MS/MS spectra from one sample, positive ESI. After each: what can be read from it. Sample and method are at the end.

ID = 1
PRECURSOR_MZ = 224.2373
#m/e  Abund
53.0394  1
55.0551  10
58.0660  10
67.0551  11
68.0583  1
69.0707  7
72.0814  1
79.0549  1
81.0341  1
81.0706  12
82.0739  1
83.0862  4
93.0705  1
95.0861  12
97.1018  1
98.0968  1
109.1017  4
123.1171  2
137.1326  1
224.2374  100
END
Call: Ion C15H30N+, likely [M+H]+ of C15H29N; structure open. Confidence 0.76. Collision energy 27.5.
Fragment ions: 224.2374: precursor | 137.1326: C10H17+ loss of C5H13N | 123.1171: C9H15+ | 109.1017: C8H13+ | 98.0968: C6H12N+ | 97.1018: C7H13+ | 95.0861: C7H11+ | 93.0705: C7H9+ | 83.0862: C6H11+ | 81.0706: C6H9+ | 79.0549: C6H7+ | 72.0814: C4H10N+ | 69.0707: C5H9+ | 67.0551: C5H7+ | 58.0660: C3H8N+ | 55.0551: C4H7+ | 53.0394: C4H5+

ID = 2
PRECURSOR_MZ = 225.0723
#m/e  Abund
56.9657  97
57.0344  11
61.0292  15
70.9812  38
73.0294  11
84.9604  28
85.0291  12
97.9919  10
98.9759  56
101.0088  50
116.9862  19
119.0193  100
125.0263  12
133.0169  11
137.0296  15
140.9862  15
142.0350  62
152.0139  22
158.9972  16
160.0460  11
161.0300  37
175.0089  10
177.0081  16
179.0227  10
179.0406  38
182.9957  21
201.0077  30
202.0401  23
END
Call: Fragments with one fitting formula: 85.0291 C4H5O2+. Formula: undetermined. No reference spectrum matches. Collision energy 27.5.

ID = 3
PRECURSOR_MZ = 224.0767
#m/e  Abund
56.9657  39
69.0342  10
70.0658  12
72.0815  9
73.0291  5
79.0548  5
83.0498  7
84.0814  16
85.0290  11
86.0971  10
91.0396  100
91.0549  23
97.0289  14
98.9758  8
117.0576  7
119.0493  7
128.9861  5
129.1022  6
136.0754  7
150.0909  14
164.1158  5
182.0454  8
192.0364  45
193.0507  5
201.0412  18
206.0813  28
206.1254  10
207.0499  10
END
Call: Neutral losses: NH3 to 207.0499. Fragments with one fitting formula: 91.0396 C3H7O3+, 85.0290 C4H5O2+, 73.0291 C3H5O2+, 69.0342 C4H5O+. Formula: undetermined. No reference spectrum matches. Collision energy 27.5.

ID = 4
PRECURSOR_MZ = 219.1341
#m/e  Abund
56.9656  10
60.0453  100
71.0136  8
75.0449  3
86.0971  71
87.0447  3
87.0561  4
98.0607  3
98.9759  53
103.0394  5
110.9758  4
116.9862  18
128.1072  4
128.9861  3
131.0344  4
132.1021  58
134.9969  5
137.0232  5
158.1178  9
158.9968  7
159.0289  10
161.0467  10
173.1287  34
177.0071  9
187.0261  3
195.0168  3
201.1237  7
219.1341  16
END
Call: [M+H]+ of C9H18N2O4; a weak lead is Serylleucine, CC(C)CC(NC(=O)C(N)CO)C(=O)O or something close to it. Likely class: Carboxylic acids and derivatives. Confidence 0.61. Collision energy 27.5.
Possible structures for C9H18N2O4 [M+H]+ (probability): Serylleucine, CC(C)CC(NC(=O)C(N)CO)C(=O)O, p=61% | Ser-Ile, CCC(C)C(NC(=O)C(N)CO)C(=O)O, p=5% | not listed, p=34%
Fragment ions: 219.1341: precursor | 201.1237: C9H17N2O3+ loss of H2O | 173.1287: C8H17N2O2+ loss of CH2O2 | 158.1178: C8H16NO2+ loss of CH3NO2 | 132.1021: C6H14NO2+ loss of C3H5NO2 | 131.0344: C5H7O4+ loss of C4H12N2 | 128.1072: C7H14NO+ loss of C2H5NO3 | 103.0394: C4H7O3+ | 87.0561: C3H7N2O+ | 86.0971: C5H12N+ | 71.0136: C3H3O2+ | 60.0453: C2H6NO+

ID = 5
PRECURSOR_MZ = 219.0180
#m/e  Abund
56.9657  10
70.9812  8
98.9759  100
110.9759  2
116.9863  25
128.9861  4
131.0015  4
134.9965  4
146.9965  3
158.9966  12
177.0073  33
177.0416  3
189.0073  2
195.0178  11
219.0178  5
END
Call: Likely metal adduct ion. Confidence 0.66. Collision energy 27.5.

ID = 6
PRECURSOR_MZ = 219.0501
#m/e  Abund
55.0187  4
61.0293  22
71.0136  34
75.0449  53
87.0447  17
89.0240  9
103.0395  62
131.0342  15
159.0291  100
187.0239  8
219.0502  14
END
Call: Ion C8H11O7+, likely [M+H]+ of C8H10O7; structure open. Confidence 0.76. Collision energy 27.5.
Fragment ions: 219.0502: precursor | 187.0239: C7H7O6+ loss of CH4O | 159.0291: C6H7O5+ loss of C2H4O2 | 131.0342: C5H7O4+ loss of C3H4O3 | 103.0395: C4H7O3+ | 89.0240: C3H5O3+ | 87.0447: C4H7O2+ | 75.0449: C3H7O2+ | 71.0136: C3H3O2+ | 61.0293: C2H5O2+ | 55.0187: C3H3O+

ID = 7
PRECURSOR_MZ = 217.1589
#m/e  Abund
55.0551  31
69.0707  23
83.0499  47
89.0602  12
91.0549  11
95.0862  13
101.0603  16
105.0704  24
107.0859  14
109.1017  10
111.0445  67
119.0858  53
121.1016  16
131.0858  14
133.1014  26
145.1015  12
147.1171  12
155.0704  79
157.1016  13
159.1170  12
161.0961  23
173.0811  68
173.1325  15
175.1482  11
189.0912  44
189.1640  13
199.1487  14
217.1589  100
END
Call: Ion formula C15H21O+; adduct and structure open. Confidence 0.99. Collision energy 27.5.
Fragment ions: 217.1589: precursor | 199.1487: C15H19+ loss of H2O | 189.1640: C14H21+ loss of CO | 175.1482: C13H19+ loss of C2H2O | 173.1325: C13H17+ loss of C2H4O | 161.0961: C11H13O+ loss of C4H8 | 159.1170: C12H15+ loss of C3H6O | 157.1016: C12H13+ loss of C3H8O | 147.1171: C11H15+ loss of C4H6O | 145.1015: C11H13+ loss of C4H8O | 133.1014: C10H13+ loss of C5H8O | 131.0858: C10H11+ loss of C5H10O | 121.1016: C9H13+ loss of C6H8O | 119.0858: C9H11+ loss of C6H10O | 109.1017: C8H13+ | 107.0859: C8H11+ | 105.0704: C8H9+ | 95.0862: C7H11+ | 91.0549: C7H7+ | 83.0499: C5H7O+ | 69.0707: C5H9+ | 55.0551: C4H7+

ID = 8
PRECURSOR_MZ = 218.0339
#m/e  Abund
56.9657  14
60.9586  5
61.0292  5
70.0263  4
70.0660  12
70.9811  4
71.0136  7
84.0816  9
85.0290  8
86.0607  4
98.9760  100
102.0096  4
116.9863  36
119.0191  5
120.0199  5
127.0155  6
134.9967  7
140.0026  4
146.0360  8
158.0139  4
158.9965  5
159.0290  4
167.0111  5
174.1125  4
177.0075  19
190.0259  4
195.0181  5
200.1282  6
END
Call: Fragments with one fitting formula: 85.0290 C4H5O2+. Formula: undetermined. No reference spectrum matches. Collision energy 27.5.

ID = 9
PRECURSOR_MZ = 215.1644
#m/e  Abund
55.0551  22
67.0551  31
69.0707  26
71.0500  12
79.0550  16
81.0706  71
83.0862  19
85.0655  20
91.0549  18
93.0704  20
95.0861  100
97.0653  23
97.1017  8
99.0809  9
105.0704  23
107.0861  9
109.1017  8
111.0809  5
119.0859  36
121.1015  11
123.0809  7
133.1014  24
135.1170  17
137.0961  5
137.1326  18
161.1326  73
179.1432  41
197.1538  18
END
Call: Ion C12H23O3+, likely [M+H]+ of C12H22O3; structure open. Confidence 0.86. Collision energy 27.5.
Fragment ions: 197.1538: C12H21O2+ loss of H2O | 179.1432: C12H19O+ loss of 2 H2O | 161.1326: C12H17+ loss of 3 H2O | 137.1326: C10H17+ loss of C2H6O3 | 137.0961: C9H13O+ loss of C3H10O2 | 135.1170: C10H15+ loss of C2H8O3 | 133.1014: C10H13+ loss of C2H10O3 | 121.1015: C9H13+ loss of C3H10O3 | 119.0859: C9H11+ loss of C3H12O3 | 111.0809: C7H11O+ | 109.1017: C8H13+ | 107.0861: C8H11+ | 105.0704: C8H9+ | 99.0809: C6H11O+ | 97.1017: C7H13+ | 97.0653: C6H9O+ | 95.0861: C7H11+ | 93.0704: C7H9+ | 91.0549: C7H7+ | 85.0655: C5H9O+ | 83.0862: C6H11+ | 81.0706: C6H9+ | 79.0550: C6H7+ | 71.0500: C4H7O+ | 69.0707: C5H9+ | 67.0551: C5H7+ | 55.0551: C4H7+

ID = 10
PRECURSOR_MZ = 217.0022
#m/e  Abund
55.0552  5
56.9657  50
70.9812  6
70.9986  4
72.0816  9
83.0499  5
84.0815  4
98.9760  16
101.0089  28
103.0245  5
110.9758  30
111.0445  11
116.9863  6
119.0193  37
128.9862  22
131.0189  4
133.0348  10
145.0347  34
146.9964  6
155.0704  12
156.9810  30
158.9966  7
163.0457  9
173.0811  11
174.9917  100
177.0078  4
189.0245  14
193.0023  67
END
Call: Likely calcium adduct ion: CaC6H9O6+. Confidence 0.50. Collision energy 27.5.

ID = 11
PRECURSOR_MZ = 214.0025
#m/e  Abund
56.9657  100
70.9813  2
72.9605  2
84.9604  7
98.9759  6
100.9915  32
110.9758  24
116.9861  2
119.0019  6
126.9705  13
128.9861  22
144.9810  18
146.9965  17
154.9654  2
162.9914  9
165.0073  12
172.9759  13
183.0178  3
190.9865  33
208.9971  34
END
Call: Likely calcium adduct ion: CaC6H8NO5+. Confidence 0.94. Collision energy 27.5.

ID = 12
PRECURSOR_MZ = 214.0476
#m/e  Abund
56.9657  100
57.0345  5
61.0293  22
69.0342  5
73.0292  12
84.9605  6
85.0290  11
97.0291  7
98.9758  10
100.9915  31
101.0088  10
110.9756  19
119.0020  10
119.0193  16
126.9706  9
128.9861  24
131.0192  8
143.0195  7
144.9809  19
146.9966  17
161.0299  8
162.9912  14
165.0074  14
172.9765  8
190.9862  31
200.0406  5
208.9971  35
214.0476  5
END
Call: Neutral losses: C2H8NO4P to 73.0292. Fragments with one fitting formula: 97.0291 C5H5O2+, 85.0290 C4H5O2+, 73.0292 C3H5O2+, 69.0342 C4H5O+. Formula: undetermined. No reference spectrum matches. Collision energy 27.5.

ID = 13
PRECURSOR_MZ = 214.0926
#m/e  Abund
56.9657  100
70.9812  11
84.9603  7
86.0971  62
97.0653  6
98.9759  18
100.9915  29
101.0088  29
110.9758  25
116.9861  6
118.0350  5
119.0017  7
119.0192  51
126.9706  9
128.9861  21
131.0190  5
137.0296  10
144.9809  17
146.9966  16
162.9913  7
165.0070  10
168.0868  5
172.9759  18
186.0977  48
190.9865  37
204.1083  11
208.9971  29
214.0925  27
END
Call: Neutral losses: CO to 186.0977. Formula: undetermined. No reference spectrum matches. Collision energy 27.5.

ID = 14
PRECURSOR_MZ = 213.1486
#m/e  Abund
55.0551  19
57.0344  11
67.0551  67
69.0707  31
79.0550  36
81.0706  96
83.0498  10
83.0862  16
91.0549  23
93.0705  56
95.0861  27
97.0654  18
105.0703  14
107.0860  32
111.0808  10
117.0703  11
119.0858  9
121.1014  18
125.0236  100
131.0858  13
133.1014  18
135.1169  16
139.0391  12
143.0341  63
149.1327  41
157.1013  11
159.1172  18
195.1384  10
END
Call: Ion formula C12H21O3+; adduct and structure open. Confidence 1.00. Collision energy 27.5.
Possible structures for C12H22O4 [M+H-H2O]+ (probability): Dodecanedioic acid, O=C(O)CCCCCCCCCCC(=O)O, p=13% | not listed, p=87%
Fragment ions: 195.1384: C12H19O2+ loss of H2O | 159.1172: C12H15+ loss of 3 H2O | 149.1327: C11H17+ loss of CH2O2 + H2O | 135.1169: C10H15+ loss of C2H6O3 | 133.1014: C10H13+ loss of C2H8O3 | 131.0858: C10H11+ loss of C2H10O3 | 121.1014: C9H13+ loss of C3H8O3 | 119.0858: C9H11+ loss of C3H10O3 | 117.0703: C9H9+ loss of C3H12O3 | 111.0808: C7H11O+ | 107.0860: C8H11+ | 105.0703: C8H9+ | 97.0654: C6H9O+ | 95.0861: C7H11+ | 93.0705: C7H9+ | 91.0549: C7H7+ | 83.0862: C6H11+ | 83.0498: C5H7O+ | 81.0706: C6H9+ | 79.0550: C6H7+ | 69.0707: C5H9+ | 67.0551: C5H7+ | 57.0344: C3H5O+ | 55.0551: C4H7+

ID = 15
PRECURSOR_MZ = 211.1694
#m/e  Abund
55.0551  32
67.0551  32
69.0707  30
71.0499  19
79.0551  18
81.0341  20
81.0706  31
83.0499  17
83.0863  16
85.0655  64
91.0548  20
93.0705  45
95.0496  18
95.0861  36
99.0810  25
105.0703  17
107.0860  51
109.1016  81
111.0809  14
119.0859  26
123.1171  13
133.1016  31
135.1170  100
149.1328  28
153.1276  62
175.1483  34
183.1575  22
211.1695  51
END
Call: Ion C13H23O2+, likely [M+H]+ of C13H22O2; structure open. Confidence 0.79. Collision energy 27.5.
Fragment ions: 211.1695: precursor | 175.1483: C13H19+ loss of 2 H2O | 153.1276: C10H17O+ loss of C3H6O | 149.1328: C11H17+ loss of C2H6O2 | 135.1170: C10H15+ loss of C3H8O2 | 133.1016: C10H13+ loss of C3H10O2 | 123.1171: C9H15+ loss of C4H8O2 | 111.0809: C7H11O+ | 109.1016: C8H13+ | 107.0860: C8H11+ | 105.0703: C8H9+ | 99.0810: C6H11O+ | 95.0861: C7H11+ | 95.0496: C6H7O+ | 93.0705: C7H9+ | 91.0548: C7H7+ | 85.0655: C5H9O+ | 83.0863: C6H11+ | 83.0499: C5H7O+ | 81.0706: C6H9+ | 81.0341: C5H5O+ | 79.0551: C6H7+ | 71.0499: C4H7O+ | 69.0707: C5H9+ | 67.0551: C5H7+ | 55.0551: C4H7+

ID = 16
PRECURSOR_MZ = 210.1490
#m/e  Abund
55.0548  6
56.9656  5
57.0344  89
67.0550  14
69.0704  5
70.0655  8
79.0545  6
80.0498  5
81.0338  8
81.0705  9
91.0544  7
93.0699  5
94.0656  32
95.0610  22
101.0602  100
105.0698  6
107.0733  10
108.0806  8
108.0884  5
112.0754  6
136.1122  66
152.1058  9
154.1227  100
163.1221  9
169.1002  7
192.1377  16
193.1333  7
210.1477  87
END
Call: Fragments with one fitting formula: 154.1227 C9H16NO+, 136.1122 C9H14N+, 108.0806 C7H10N+, 105.0698 C8H9+, 101.0602 C5H9O2+, 94.0656 C6H8N+, 93.0699 C7H9+, 91.0544 C7H7+, 81.0705 C6H9+, 81.0338 C5H5O+, 79.0545 C6H7+, 70.0655 C4H8N+, 55.0548 C4H7+. Formula: undetermined. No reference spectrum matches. Collision energy 27.5.

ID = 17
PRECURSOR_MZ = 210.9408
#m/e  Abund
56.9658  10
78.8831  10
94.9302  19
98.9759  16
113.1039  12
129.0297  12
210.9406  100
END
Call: Likely inorganic or metal-containing ion. Confidence 0.65. Collision energy 27.5.

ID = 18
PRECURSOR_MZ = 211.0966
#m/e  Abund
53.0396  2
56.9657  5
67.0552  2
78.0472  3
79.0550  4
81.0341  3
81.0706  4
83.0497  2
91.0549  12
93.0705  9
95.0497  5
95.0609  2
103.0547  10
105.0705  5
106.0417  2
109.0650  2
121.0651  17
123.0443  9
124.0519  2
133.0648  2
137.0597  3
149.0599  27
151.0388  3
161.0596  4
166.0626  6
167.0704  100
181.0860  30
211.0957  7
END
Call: Best ion formula, uncertain: C11H15O4+. The call may need more than this one scan. Confidence 0.82. Collision energy 27.5.
Fragment ions: 211.0957: precursor | 181.0860: C10H13O3+ loss of CH2O | 167.0704: C9H11O3+ loss of C2H4O | 149.0599: C9H9O2+ loss of C2H6O2 | 123.0443: C7H7O2+ loss of C4H8O2 | 121.0651: C8H9O+ loss of C3H6O3 | 105.0705: C8H9+ | 103.0547: C8H7+ | 95.0497: C6H7O+ | 93.0705: C7H9+ | 91.0549: C7H7+

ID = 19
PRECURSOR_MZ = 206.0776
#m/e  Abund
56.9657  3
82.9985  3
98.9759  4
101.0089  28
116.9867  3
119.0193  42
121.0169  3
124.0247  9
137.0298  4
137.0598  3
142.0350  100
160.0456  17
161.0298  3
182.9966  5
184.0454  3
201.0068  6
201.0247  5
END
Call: Likely magnesium adduct ion: MgC8H12N3O2+. Confidence 0.63. Collision energy 27.5.

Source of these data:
Organism listed for the study: Solanum nigrum
MS platform: Q Exactive
Dataset: Reference metabolome of Solanum nigrum, several tissues, redundant spectra removed
